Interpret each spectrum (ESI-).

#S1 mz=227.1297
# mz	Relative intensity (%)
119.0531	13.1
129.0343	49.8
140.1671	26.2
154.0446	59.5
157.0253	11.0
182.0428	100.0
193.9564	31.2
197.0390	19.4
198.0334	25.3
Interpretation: Best ion formula, uncertain: C12H19O4-. Some main peaks are unassigned, so the spectrum may be mixed.

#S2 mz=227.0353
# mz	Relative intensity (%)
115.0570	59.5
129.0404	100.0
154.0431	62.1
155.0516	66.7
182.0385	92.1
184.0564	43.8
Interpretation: Best ion formula, uncertain: C13H7O4-.

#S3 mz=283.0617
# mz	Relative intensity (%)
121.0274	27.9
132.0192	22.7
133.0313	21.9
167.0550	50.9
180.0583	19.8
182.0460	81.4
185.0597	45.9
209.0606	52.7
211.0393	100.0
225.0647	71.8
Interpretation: C16H11O5-; most likely C16H12O5 as [M-H]-. No structure assigned. Some main peaks are unassigned, so the spectrum may be mixed.
